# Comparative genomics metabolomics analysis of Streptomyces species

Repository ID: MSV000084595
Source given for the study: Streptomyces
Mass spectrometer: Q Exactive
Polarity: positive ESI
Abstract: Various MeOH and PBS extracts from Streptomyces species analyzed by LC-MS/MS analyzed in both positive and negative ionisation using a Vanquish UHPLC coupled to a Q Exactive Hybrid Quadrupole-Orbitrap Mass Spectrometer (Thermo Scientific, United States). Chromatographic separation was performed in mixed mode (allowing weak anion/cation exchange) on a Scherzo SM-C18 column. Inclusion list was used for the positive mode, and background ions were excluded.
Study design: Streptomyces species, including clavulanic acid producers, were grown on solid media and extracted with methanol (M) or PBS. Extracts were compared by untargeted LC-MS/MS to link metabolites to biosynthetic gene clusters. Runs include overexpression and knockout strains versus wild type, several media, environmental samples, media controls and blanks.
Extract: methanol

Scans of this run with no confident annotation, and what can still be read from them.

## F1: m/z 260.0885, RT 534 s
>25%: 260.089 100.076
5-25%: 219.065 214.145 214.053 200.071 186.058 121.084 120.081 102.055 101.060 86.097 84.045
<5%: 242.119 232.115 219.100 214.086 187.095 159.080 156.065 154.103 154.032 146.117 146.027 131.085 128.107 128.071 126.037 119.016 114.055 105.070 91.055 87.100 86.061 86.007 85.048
Ranked ion formulas (unconfirmed): C9H14N3O6+, score 0.19. By mass alone: 131.085 C10H11+, 128.071 C6H10NO2+, 120.081 C8H10N+, 114.055 C5H8NO2+, 105.070 C8H9+, 102.055 C4H8NO2+, 101.060 C5H9O2+, 100.076 C5H10NO+, 91.055 C7H7+, 86.097 C5H12N+, 86.061 C4H8NO+, 84.045 C4H6NO+.

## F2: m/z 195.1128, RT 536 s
>25%: 179.106 169.134 139.075 [C8H11O2+ (loss of C2H4N2)] 137.079 136.076 [C8H10NO+ (loss of C2H5NO)] 123.081 [C8H11O+ (loss of C2H4N2O)] 120.053 98.061 [C5H8NO+ (loss of C5H7NO)] 95.086 [C7H11+] 86.097 [C5H12N+] 84.045 [C4H6NO+] 81.070 [C6H9+] 72.081 [C4H10N+] 70.066 [C4H8N+]
5-25%: 151.112 151.075 [C9H11O2+ (loss of CH4N2)] 147.044 137.095 137.061 135.117 133.101 129.066 [C5H9N2O2+ (loss of C5H6)] 125.024 124.112 [C8H14N+ (loss of C2HNO2)] 119.086 [C9H11+ (loss of CH4N2O2)] 119.049 [C8H7O+ (loss of C2H8N2O)] 111.044 [C6H7O2+ (loss of C4H8N2)] 109.101 [C8H13+ (loss of C2H2N2O2)] 109.065 [C7H9O+ (loss of C3H6N2O)] 107.086 [C8H11+ (loss of C2H4N2O2)] 105.070 [C8H9+ (loss of C2H6N2O2)] 96.089 93.070 [C7H9+] 92.058 91.055 [C7H7+] 85.065 [C5H9O+]
Ion formula probably C10H15N2O2+.

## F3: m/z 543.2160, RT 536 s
>25%: 399.145 398.142 [C16H25NNaO9+] 168.063 [C6H11NNaO3+] 100.076 [C5H10NO+]
5-25%: 484.198 339.124 [C20H19O5+] 338.121 [C14H21NNaO7+] 254.071 253.068 169.067 112.048 111.044 [C6H7O2+] 101.079 83.050 [C5H7O+] 72.081 [C4H10N+]
<5%: 237.092 236.089 193.047 128.071 [C6H10NO2+] 84.053 81.034 [C5H5O+] 73.085
C22H36N2NaO12+; most likely C22H36N2O12 as [M+Na]+. No structure assigned. This ion alone may not settle the call.

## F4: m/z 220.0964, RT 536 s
>25%: 203.106 203.070 [C12H11O3+ (loss of NH3)] 189.091 189.074 175.075 [C11H11O2+ (loss of CH3NO)] 162.063 161.096 [C11H13O+ (loss of CHNO2)] 161.060 [C10H9O2+ (loss of C2H5NO)] 157.101 147.080 [C10H11O+ (loss of C2H3NO2)] 147.063 135.044 [C8H7O2+ (loss of C4H7NO)] 133.101 [C10H13+ (loss of C2HNO3)] 133.065 [C9H9O+ (loss of C3H5NO2)] 131.086 [C10H11+ (loss of C2H3NO3)] 129.070 [C10H9+ (loss of C2H5NO3)] 121.065 [C8H9O+ (loss of C4H5NO2)] 119.086 [C9H11+] 117.070 [C9H9+] 105.070 [C8H9+] 93.070 [C7H9+] 91.055 [C7H7+] 85.077 81.070 [C6H9+] 79.055 [C6H7+]
5-25%: 175.111 159.080 [C11H11O+ (loss of CH3NO2)] 157.065 [C11H9O+ (loss of CH5NO2)] 147.117 143.085 [C11H11+ (loss of CH3NO3)] 142.078 [C11H10+•] 128.062 [C10H8+•] 119.049 [C8H7O+] 107.086 [C8H11+] 95.050 [C6H7O+] 83.050 [C5H7O+]
Ion formula probably C12H14NO3+.

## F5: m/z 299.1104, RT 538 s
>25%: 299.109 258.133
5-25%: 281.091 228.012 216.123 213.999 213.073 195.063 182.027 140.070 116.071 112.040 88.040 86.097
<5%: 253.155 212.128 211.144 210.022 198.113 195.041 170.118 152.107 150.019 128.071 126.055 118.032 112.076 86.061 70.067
By mass alone: 116.071 C5H10NO2+, 112.040 C5H6NO2+, 88.040 C3H6NO2+, 86.097 C5H12N+.

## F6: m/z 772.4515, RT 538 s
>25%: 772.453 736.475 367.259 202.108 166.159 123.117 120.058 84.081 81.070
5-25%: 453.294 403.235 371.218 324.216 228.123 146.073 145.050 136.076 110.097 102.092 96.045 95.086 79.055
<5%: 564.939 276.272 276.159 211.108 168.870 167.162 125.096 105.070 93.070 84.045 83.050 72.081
Losses from the precursor: HCl to 736.475. By mass alone: 166.159 C11H20N+, 136.076 C8H10NO+, 123.117 C9H15+, 110.097 C7H12N+, 102.092 C5H12NO+, 96.045 C5H6NO+, 95.086 C7H11+, 84.081 C5H10N+, 81.070 C6H9+, 79.055 C6H7+.

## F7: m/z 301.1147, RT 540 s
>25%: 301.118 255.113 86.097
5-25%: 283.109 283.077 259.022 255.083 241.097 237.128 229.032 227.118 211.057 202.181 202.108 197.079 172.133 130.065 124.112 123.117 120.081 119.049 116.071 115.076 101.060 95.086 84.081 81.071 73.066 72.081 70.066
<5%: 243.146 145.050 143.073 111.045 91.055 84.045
By mass alone: 130.065 C9H8N+, 124.112 C8H14N+, 123.117 C9H15+, 120.081 C8H10N+, 116.071 C5H10NO2+, 115.076 C6H11O2+, 111.045 C6H7O2+, 101.060 C5H9O2+, 95.086 C7H11+, 91.055 C7H7+, 86.097 C5H12N+, 84.081 C5H10N+, 84.045 C4H6NO+, 81.071 C6H9+, 73.066 C4H9O+, 72.081 C4H10N+, 70.066 C4H8N+.

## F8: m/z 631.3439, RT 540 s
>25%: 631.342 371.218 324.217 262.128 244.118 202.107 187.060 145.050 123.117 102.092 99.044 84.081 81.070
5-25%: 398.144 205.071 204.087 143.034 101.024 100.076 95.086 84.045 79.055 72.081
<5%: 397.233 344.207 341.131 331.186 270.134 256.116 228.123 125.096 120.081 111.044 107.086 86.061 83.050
Ranked ion formulas (unconfirmed): C30H51N2O12+, score 0.25. By mass alone: 123.117 C9H15+, 102.092 C5H12NO+, 101.024 C4H5O3+, 100.076 C5H10NO+, 99.044 C5H7O2+, 95.086 C7H11+, 84.081 C5H10N+, 84.045 C4H6NO+, 81.070 C6H9+, 79.055 C6H7+, 72.081 C4H10N+.

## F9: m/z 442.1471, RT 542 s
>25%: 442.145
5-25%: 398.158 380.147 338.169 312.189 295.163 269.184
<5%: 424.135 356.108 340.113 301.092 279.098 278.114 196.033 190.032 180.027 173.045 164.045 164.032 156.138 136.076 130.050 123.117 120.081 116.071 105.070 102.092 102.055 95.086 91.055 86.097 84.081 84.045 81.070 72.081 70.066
Losses from the precursor: CO2 to 398.158. By mass alone: 130.050 C5H8NO3+, 123.117 C9H15+, 120.081 C8H10N+, 116.071 C5H10NO2+, 105.070 C8H9+, 102.092 C5H12NO+, 102.055 C4H8NO2+, 95.086 C7H11+, 91.055 C7H7+, 86.097 C5H12N+, 84.081 C5H10N+, 84.045 C4H6NO+, 81.070 C6H9+, 72.081 C4H10N+, 70.066 C4H8N+.

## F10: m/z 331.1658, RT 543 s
>25%: 231.113 [C13H15N2O2+] 120.081 [C8H10N+] 84.045 [C4H6NO+]
5-25%: 277.118 [C14H17N2O4+ (loss of C4H6)] 186.091 [C12H12NO+] 166.086 [C9H12NO2+] 162.076 [C6H12NO4+] 116.071 [C5H10NO2+]
<5%: 259.108 [C14H15N2O3+ (loss of C4H8O)] 148.076 142.086 130.050 101.060 [C5H9O2+] 91.055 86.097 73.065 72.081 [C4H10N+]
Ion formula probably C18H23N2O4+. Class: Carboxylic acids and derivatives.

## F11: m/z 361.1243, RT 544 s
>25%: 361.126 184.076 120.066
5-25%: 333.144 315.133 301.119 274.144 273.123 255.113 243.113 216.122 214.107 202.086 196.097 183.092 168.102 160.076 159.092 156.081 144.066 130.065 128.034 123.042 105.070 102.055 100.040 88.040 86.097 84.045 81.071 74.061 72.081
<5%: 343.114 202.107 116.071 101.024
Ranked ion formulas (unconfirmed): C14H21N2O9+, score 0.86. The first would be C14H20N2O9 as [M+H]+. Under C14H21N2O9+: fragments: 214.107 C10H16NO4+, 202.107 C9H16NO4+, 202.086 C12H12NO2+, 196.097 C10H14NO3+, 184.076 C12H10NO+, 183.092 C12H11N2+, 168.102 C9H14NO2+, 160.076 C10H10NO+, 159.092 C10H11N2+, 156.081 C11H10N+, 144.066 C6H10NO3+, 130.065 C9H8N+, 128.034 C5H6NO3+, 120.066 C4H10NO3+, 105.070 C8H9+, 102.055 C4H8NO2+, 101.024 C4H5O3+, 100.040 C4H6NO2+, 88.040 C3H6NO2+, 86.097 C5H12N+, 84.045 C4H6NO+, 81.071 C6H9+, 74.061 C3H8NO+, 72.081 C4H10N+.

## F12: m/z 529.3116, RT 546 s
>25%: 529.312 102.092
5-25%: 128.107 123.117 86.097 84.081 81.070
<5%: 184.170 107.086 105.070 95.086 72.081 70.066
Ranked ion formulas (unconfirmed): C26H45N2O9+, score 0.44. By mass alone: 128.107 C7H14NO+, 123.117 C9H15+, 102.092 C5H12NO+, 86.097 C5H12N+, 84.081 C5H10N+, 81.070 C6H9+.

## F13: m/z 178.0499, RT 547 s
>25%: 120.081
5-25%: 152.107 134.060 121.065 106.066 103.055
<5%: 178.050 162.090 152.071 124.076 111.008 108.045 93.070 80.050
Ion formula probably C9H8NO3+. Some main peaks are unassigned, so the spectrum may be mixed.

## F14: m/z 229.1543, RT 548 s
>25%: 229.156 [precursor] 184.133 [C10H18NO2+ (loss of CH3NO)] 166.123 [C10H16NO+ (loss of CH5NO2)] 158.154 [C9H20NO+ (loss of C2HNO2)] 141.127 [C9H17O+ (loss of C2H4N2O2)] 141.066 [C6H9N2O2+ (loss of C5H12O)] 123.117 [C9H15+] 81.070 [C6H9+]
5-25%: 215.072 212.164 202.144 [C10H20NO3+ (loss of HCN)] 193.123 187.189 187.077 186.075 185.071 183.113 [C9H15N2O2+ (loss of C2H6O)] 172.006 168.138 [C10H18NO+ (loss of CH3NO2)] 157.013 139.003 135.080 [C9H11O+ (loss of C2H10N2O2)] 129.055 [C6H9O3+] 113.071 [C5H9N2O+] 111.008 [C5H3O3+] 109.065 [C7H9O+] 107.086 [C8H11+] 101.060 [C5H9O2+] 97.102 [C7H13+] 95.086 [C7H11+] 86.097 [C5H12N+] 85.065 [C5H9O+] 83.086 [C6H11+] 73.065 [C4H9O+] 71.050 [C4H7O+] 70.066 [C4H8N+]
Ion formula probably C11H21N2O3+.

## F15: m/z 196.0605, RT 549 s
>25%: 136.039 [C7H6NO2+ (loss of C2H4O2)]
5-25%: 178.050 [C9H8NO3+ (loss of H2O)] 164.090 154.050 [C7H8NO3+ (loss of C2H2O)] 137.132 136.095 136.076 108.045 [C6H6NO+ (loss of C3H4O3)] 95.086 81.070 [C6H9+]
<5%: 164.070 154.159 137.060 135.092 91.055 80.050
Tentatively N-Acetyl Mesalazine, CC(=O)Nc1ccc(O)c(C(=O)O)c1 or a related isomer (C9H9NO4, [M+H]+). Class: Benzene and substituted derivatives.
Chance of each structure for C9H9NO4 [M+H]+: 0.09 4-acetamidosalicylic acid, CC(=O)Nc1ccc(C(=O)O)c(O)c1; 0.07 N-Acetyl Mesalazine, CC(=O)Nc1ccc(O)c(C(=O)O)c1; 0.03 3-Acetamido-4-hydroxybenzoic acid, CC(=O)Nc1cc(C(=O)O)ccc1O; 0.81 not listed

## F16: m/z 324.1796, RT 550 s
>25%: 252.123 [C13H18NO4+ (loss of C4H8O)] 206.118 [C12H16NO2+] 192.102 [C11H14NO2+] 146.096 [C10H12N+] 120.081 [C8H10N+] 101.060 [C5H9O2+]
5-25%: 324.182 [precursor] 264.159 [C15H22NO3+ (loss of C2H4O2)] 136.076 [C8H10NO+] 121.065 [C8H9O+] 119.073 105.070 [C8H9+] 91.055 [C7H7+] 86.097 [C5H12N+] 73.065 [C4H9O+]
<5%: 202.107 178.086 164.107 163.075 131.049 129.070 119.049 118.065 111.056 103.055 93.070 81.070 72.081
Ion formula probably C17H26NO5+.
